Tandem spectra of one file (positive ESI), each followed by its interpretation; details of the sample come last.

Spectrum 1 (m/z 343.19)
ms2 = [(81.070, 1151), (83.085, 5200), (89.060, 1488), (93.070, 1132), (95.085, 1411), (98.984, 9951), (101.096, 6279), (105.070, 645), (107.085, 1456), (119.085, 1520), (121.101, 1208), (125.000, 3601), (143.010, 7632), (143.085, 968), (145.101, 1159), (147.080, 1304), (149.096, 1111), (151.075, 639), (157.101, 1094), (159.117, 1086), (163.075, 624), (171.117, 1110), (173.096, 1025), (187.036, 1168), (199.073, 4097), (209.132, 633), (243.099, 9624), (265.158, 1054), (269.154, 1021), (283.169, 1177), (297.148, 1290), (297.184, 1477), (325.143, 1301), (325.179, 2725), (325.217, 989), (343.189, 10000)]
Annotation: By mass alone: 171.117 C13H15+, 159.117 C12H15+, 157.101 C12H13+, 151.075 C9H11O2+, 149.096 C10H13O+, 121.101 C9H13+, 119.085 C9H11+, 107.085 C8H11+, 105.070 C8H9+, 101.096 C6H13O+, 95.085 C7H11+, 93.070 C7H9+, 89.060 C4H9O2+, 83.085 C6H11+, 81.070 C6H9+. Eluted at 8.1 min.

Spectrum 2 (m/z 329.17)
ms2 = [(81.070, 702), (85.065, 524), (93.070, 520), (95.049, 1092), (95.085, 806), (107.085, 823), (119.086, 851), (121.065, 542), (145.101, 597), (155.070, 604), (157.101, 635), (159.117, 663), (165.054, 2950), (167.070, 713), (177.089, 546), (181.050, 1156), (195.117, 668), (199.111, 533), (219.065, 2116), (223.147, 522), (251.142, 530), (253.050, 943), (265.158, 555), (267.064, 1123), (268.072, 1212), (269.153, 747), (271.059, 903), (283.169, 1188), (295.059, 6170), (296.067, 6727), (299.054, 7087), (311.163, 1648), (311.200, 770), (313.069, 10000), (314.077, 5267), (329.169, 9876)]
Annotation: By mass alone: 167.070 C9H11O3+, 159.117 C12H15+, 157.101 C12H13+, 155.070 C8H11O3+, 121.065 C8H9O+, 119.086 C9H11+, 107.085 C8H11+, 95.085 C7H11+, 95.049 C6H7O+, 93.070 C7H9+, 85.065 C5H9O+, 81.070 C6H9+. Eluted at 8.2 min.

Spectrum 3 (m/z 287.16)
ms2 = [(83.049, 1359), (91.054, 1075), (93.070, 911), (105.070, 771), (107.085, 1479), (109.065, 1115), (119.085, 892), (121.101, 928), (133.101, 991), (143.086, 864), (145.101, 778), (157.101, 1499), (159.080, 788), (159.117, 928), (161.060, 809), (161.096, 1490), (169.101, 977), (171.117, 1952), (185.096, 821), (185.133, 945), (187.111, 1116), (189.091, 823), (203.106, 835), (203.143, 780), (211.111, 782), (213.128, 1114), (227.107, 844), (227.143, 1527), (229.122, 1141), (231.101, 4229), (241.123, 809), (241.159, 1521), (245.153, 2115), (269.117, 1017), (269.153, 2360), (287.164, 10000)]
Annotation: By mass alone: 159.117 C12H15+, 121.101 C9H13+, 119.085 C9H11+, 109.065 C7H9O+, 107.085 C8H11+, 105.070 C8H9+, 93.070 C7H9+, 91.054 C7H7+, 83.049 C5H7O+. Often a marker: 91.054 (benzyl or tropylium); isomers are possible. Eluted at 8.2 min.
